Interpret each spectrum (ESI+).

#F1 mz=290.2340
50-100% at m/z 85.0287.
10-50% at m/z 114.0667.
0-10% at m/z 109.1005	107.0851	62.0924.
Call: Ranked ion formulas (unconfirmed): C15H32NO4+ 0.68. Assuming C15H32NO4+: assigned ions: 109.1005 C8H13+, 107.0851 C8H11+, 85.0287 C4H5O2+. RT 81 s.

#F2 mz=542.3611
50-100% at m/z 199.1335 [C11H19O3+].
10-50% at m/z 456.9482	444.1723	223.1106 [C16H15O+]	109.1008 [C8H13+]	101.0583	89.0589 [C4H9O2+].
0-10% at m/z 200.1358	73.0261.
Call: Best ion formula, uncertain: C25H52NO11+. Estimated probability 0.83. RT 141 s.

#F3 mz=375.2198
50-100% at m/z 302.1872 [C19H26O3+•]	292.2014 [C18H28O3+•].
10-50% at m/z 219.1157.
Call: Best ion formula, uncertain: C22H31O5+. Estimated probability 0.54. RT 153 s.

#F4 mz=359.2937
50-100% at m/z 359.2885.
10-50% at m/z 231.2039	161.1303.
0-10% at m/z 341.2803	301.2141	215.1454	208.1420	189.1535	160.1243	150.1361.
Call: Mass differences fit H2O to 341.2803. RT 156 s.

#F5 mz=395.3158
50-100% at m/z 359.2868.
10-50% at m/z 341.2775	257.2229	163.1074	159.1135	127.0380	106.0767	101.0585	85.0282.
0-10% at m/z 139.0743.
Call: By mass alone: 163.1074 C6H15N2O3+, 85.0282 C4H5O2+. RT 157 s.

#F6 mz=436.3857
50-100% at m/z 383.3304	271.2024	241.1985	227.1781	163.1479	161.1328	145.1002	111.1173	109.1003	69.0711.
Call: By mass alone: 163.1479 C12H19+, 161.1328 C12H17+, 111.1173 C8H15+, 109.1003 C8H13+. RT 157 s.

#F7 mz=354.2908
50-100% at m/z 103.0758 [C5H11O2+].
10-50% at m/z 104.0771	87.0441 [C4H7O2+]	83.0852 [C6H11+].
0-10% at m/z 163.1343	103.0241	101.0945.
Call: Best ion formula, uncertain: C17H40NO6+. Likely class: Organooxygen compounds. Estimated probability 0.71. RT 166 s.
Ranked candidates for C17H36O6 [M+NH4]+: 0.45 CCCCOCCOCCOCOCCOCCOCCCC | 0.03 CC(C)COCCOCCOCOCCOCCOCC(C)C | 0.52 something else

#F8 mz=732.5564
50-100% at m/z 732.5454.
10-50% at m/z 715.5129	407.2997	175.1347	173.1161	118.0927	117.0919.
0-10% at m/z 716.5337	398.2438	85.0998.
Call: Best ion formula, uncertain: C36H78NO13+. A better scan would help confirm this. RT 170 s.

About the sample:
MS platform: 6560 Q-TOF LC/MS
Study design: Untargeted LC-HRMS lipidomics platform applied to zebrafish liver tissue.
Run type: pooled QC
Data set: Lipidomics of zebrafish liver tissues
Keywords: lipidomics
